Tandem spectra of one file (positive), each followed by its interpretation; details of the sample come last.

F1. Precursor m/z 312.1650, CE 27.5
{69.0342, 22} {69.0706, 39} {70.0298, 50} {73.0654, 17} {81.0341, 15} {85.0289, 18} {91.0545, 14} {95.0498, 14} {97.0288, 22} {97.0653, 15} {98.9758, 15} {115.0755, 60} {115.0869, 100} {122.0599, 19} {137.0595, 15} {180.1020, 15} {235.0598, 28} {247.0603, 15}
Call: Ion formula probably C12H26NO8+. This spectrum alone may not be enough to confirm it.
Assigned peaks: 69.0342 = C4H5O+ | 69.0706 = C5H9+ | 73.0654 = C4H9O+ | 81.0341 = C5H5O+ | 85.0289 = C4H5O2+ | 91.0545 = C7H7+ | 95.0498 = C6H7O+ | 97.0288 = C5H5O2+ | 97.0653 = C6H9O+ | 115.0755 = C6H11O2+ | 137.0595 = C8H9O2+ | 180.1020 = C10H14NO2+

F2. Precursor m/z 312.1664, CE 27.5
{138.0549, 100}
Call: Fragments with one fitting formula: 138.0549 C7H8NO2+.

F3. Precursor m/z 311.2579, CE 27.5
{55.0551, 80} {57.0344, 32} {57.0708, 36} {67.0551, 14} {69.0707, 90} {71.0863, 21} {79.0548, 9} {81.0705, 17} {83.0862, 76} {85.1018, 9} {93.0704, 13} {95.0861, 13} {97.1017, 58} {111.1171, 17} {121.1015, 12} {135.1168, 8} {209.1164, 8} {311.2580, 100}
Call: A weak lead: MG 16:1, C19H36O4, [M+H-H2O]+.
Assigned peaks: 55.0551 = C4H7+ | 57.0344 = C3H5O+ | 57.0708 = C4H9+ | 67.0551 = C5H7+ | 69.0707 = C5H9+ | 71.0863 = C5H11+ | 79.0548 = C6H7+ | 81.0705 = C6H9+ | 83.0862 = C6H11+ | 85.1018 = C6H13+ | 93.0704 = C7H9+ | 95.0861 = C7H11+ | 97.1017 = C7H13+ | 111.1171 = C8H15+ | 121.1015 = C9H13+ | 135.1168 = C10H15+ | 311.2580 = precursor

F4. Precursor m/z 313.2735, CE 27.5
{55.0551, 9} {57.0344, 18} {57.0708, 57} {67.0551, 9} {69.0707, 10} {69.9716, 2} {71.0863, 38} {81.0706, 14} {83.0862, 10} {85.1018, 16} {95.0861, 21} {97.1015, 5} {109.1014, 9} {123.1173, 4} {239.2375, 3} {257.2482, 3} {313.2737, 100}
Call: Likely the lipid MG 16:0 (C19H38O4, [M+H-H2O]+).
Assigned peaks: 55.0551 = C4H7+ | 57.0344 = C3H5O+ | 57.0708 = C4H9+ | 67.0551 = C5H7+ | 69.0707 = C5H9+ | 71.0863 = C5H11+ | 81.0706 = C6H9+ | 83.0862 = C6H11+ | 85.1018 = C6H13+ | 95.0861 = C7H11+ | 97.1015 = C7H13+ | 109.1014 = C8H13+ | 123.1173 = C9H15+ | 239.2375 = C16H31O+ (C3H6O2 lost) | 257.2482 = C16H33O2+ (C3H4O lost) | 313.2737 = precursor

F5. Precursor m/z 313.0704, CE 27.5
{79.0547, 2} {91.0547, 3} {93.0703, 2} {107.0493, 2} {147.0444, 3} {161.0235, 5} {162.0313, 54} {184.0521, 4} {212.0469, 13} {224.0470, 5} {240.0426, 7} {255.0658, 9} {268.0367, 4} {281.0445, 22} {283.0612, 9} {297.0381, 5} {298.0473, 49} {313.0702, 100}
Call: Tentatively Maxima isoflavone G, COc1cc2c(cc1-c1coc3cc(O)ccc3c1=O)OCO2 (C17H12O6, [M+H]+). Likely class: Isoflavonoids.
Ranked candidates for C17H12O6 [M+H]+: Maxima isoflavone G, COc1cc2c(cc1-c1coc3cc(O)ccc3c1=O)OCO2 (67%) | something else (33%)
Assigned peaks: 79.0547 = C6H7+ | 91.0547 = C7H7+ | 107.0493 = C7H7O+ | 147.0444 = C9H7O2+ | 161.0235 = C9H5O3+ | 162.0313 = C9H6O3+• | 212.0469 = C13H8O3+• | 240.0426 = C14H8O4+• | 255.0658 = C15H11O4+ (C2H2O2 lost) | 281.0445 = C16H9O5+ (CH4O lost) | 283.0612 = C16H11O5+ (CH2O lost) | 298.0473 = C16H10O6+• | 313.0702 = precursor

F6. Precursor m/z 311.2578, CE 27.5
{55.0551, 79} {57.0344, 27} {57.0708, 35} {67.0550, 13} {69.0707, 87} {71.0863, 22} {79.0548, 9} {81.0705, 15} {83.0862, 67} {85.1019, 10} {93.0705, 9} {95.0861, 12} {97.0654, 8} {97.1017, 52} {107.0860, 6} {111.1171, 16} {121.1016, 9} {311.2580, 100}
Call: A weak lead: MG 16:1, C19H36O4, [M+H-H2O]+.
Assigned peaks: 55.0551 = C4H7+ | 57.0344 = C3H5O+ | 57.0708 = C4H9+ | 67.0550 = C5H7+ | 69.0707 = C5H9+ | 71.0863 = C5H11+ | 79.0548 = C6H7+ | 81.0705 = C6H9+ | 83.0862 = C6H11+ | 85.1019 = C6H13+ | 93.0705 = C7H9+ | 95.0861 = C7H11+ | 97.0654 = C6H9O+ | 97.1017 = C7H13+ | 107.0860 = C8H11+ | 111.1171 = C8H15+ | 121.1016 = C9H13+ | 311.2580 = precursor

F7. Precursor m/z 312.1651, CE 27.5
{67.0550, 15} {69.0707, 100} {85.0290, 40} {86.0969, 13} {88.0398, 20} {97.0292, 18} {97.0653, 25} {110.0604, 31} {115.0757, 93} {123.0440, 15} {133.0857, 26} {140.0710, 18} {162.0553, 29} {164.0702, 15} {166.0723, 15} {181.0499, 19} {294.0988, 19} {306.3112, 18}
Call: Ion formula probably C12H26NO8+.
Assigned peaks: 67.0550 = C5H7+ | 69.0707 = C5H9+ | 85.0290 = C4H5O2+ | 97.0292 = C5H5O2+ | 97.0653 = C6H9O+ | 115.0757 = C6H11O2+ | 123.0440 = C7H7O2+ | 133.0857 = C6H13O3+ | 162.0553 = C9H8NO2+ | 164.0702 = C9H10NO2+ | 181.0499 = C9H9O4+

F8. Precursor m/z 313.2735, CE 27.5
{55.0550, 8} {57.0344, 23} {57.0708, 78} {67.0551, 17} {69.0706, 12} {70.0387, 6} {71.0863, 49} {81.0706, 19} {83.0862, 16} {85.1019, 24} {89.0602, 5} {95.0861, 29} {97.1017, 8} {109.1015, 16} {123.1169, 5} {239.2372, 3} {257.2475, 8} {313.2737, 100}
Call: Likely the lipid MG 16:0 (C19H38O4, [M+H-H2O]+).
Assigned peaks: 55.0550 = C4H7+ | 57.0344 = C3H5O+ | 57.0708 = C4H9+ | 67.0551 = C5H7+ | 69.0706 = C5H9+ | 71.0863 = C5H11+ | 81.0706 = C6H9+ | 83.0862 = C6H11+ | 85.1019 = C6H13+ | 95.0861 = C7H11+ | 97.1017 = C7H13+ | 109.1015 = C8H13+ | 123.1169 = C9H15+ | 239.2372 = C16H31O+ (C3H6O2 lost) | 257.2475 = C16H33O2+ (C3H4O lost) | 313.2737 = precursor

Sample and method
Source given for the study: Indigofera bungeana
MS platform: Q Exactive
Study: Reference metabolome of Indigofera bungeana, several tissues, redundant spectra removed
